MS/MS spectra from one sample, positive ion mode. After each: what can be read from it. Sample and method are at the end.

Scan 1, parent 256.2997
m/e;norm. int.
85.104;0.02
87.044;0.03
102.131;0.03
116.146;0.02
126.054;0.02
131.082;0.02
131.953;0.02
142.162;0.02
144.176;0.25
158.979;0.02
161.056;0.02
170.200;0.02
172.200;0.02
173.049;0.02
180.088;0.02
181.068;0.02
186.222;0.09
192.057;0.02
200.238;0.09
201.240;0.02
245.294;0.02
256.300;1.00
Best ion formula, uncertain: C17H38N+. Likely class: Organonitrogen compounds. Retention 10.4 min.
Peak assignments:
  144.176: C9H22N+ loss of C8H16
  186.222: C12H28N+ loss of C5H10
  200.238: C13H30N+ loss of C4H8
  256.300: C17H38N+ precursor

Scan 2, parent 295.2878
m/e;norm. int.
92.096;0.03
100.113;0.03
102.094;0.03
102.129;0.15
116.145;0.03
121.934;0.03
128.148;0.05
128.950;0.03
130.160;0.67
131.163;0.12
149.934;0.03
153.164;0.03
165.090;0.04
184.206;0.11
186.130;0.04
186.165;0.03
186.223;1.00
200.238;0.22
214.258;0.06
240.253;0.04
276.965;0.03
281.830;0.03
Fragments with one fitting formula: 130.160 C8H20N+, 102.129 C6H16N+. Retention 10.5 min.

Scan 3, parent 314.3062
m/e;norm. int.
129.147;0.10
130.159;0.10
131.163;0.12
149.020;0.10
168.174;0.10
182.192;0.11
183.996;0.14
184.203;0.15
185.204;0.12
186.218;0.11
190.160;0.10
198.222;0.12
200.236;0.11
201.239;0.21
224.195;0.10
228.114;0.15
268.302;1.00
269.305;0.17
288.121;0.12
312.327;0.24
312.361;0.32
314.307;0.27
Best ion formula, uncertain: C19H40NO2+. A better scan would help confirm this. Retention 10.6 min.

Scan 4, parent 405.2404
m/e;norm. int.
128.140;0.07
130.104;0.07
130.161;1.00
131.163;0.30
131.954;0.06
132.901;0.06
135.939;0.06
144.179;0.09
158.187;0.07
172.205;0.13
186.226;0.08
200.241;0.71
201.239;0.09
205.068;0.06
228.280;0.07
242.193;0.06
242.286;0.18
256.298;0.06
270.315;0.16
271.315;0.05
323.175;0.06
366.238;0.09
Fragments with one fitting formula: 172.205 C11H26N+, 130.161 C8H20N+. Retention 10.6 min.

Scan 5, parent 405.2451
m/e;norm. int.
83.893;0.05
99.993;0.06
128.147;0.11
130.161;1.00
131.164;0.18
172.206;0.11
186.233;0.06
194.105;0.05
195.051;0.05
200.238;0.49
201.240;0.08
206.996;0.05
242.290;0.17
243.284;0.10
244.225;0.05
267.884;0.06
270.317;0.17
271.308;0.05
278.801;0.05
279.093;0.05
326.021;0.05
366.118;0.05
Fragments with one fitting formula: 172.206 C11H26N+, 130.161 C8H20N+. Retention 10.6 min.

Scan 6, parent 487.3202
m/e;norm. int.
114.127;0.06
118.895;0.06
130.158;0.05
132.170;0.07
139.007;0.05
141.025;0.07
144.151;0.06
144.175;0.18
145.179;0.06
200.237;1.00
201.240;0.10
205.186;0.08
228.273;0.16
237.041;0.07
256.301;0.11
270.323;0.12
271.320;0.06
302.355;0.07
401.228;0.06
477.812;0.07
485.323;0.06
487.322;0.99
Fragments with one fitting formula: 144.175 C9H22N+, 144.151 C7H18N3+, 130.158 C8H20N+, 114.127 C7H16N+. Retention 10.7 min.

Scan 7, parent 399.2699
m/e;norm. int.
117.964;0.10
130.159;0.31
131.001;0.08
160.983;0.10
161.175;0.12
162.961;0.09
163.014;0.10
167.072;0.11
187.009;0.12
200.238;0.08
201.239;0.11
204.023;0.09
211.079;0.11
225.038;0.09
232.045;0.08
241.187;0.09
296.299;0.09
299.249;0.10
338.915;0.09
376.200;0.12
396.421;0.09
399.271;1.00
Fragments with one fitting formula: 161.175 C7H21N4+, 130.159 C8H20N+. Retention 10.7 min.

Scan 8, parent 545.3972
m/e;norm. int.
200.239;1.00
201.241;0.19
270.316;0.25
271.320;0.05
Tentative formulas, best first: C29H57N2O5S+ (60% of fragment height). Retention 10.8 min.

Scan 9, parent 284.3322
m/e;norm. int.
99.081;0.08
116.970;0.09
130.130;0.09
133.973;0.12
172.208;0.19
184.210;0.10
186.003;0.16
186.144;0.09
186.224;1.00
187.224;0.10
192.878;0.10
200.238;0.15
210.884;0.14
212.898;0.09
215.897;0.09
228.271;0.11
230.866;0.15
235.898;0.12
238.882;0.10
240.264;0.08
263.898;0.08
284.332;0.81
Best ion formula, uncertain: C19H42N+. A better scan would help confirm this. Retention 10.9 min.
Peak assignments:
  186.224: C12H28N+ loss of C7H14
  200.238: C13H30N+ loss of C6H12
  228.271: C15H34N+ loss of C4H8
  284.332: C19H42N+ precursor

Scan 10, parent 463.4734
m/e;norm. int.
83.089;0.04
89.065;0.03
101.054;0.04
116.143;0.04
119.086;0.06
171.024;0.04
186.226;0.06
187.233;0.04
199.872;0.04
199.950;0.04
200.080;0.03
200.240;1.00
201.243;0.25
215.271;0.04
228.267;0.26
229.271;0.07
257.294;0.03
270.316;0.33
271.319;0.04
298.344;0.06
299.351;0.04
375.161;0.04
Tentative formulas, best first: C29H59N4+ (53% of fragment height). Retention 10.9 min.

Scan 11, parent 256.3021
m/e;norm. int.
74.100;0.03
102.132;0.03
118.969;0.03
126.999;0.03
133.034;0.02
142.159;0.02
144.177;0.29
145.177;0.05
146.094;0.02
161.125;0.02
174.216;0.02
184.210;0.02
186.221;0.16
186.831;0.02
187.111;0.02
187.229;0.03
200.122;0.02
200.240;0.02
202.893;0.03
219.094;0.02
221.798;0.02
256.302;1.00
Best ion formula, uncertain: C17H38N+. A better scan would help confirm this. Retention 10.9 min.

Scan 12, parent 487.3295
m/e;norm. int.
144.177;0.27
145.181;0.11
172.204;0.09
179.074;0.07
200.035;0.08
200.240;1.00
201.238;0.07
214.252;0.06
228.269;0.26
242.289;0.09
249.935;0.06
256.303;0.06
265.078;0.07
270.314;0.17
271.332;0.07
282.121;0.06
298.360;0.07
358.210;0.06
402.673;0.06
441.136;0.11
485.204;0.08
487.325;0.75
Fragments with one fitting formula: 172.204 C11H26N+, 144.177 C9H22N+. Retention 10.9 min.

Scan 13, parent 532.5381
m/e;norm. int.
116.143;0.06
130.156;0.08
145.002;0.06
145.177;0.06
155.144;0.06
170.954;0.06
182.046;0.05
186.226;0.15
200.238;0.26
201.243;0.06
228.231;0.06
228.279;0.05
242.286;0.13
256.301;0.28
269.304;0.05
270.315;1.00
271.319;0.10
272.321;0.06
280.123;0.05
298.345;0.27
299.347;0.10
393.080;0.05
Fragments with one fitting formula: 116.143 C7H18N+. Retention 10.9 min.

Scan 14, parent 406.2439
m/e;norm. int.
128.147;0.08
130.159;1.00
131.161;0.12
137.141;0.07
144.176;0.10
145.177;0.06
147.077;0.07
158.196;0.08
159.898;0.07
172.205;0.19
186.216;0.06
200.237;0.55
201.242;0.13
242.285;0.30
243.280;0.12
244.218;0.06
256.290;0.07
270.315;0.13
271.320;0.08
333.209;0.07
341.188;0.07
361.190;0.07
Fragments with one fitting formula: 172.205 C11H26N+, 144.176 C9H22N+, 130.159 C8H20N+. Retention 11.0 min.

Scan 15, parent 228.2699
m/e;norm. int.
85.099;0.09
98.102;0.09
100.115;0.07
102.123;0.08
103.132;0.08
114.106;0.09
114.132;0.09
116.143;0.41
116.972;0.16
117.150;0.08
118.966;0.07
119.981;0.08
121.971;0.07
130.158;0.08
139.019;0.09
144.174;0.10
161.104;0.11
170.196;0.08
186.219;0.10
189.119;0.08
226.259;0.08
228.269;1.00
Best ion formula, uncertain: C15H34N+. A better scan would help confirm this. Retention 11.0 min.

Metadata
Source given for the study: environmental samples
MS platform: maXis
Preparation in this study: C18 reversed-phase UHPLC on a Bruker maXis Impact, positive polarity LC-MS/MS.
This injection: setting: cave; material: bacterial isolate
Title: Cave Bacteria Metabolic Profiling
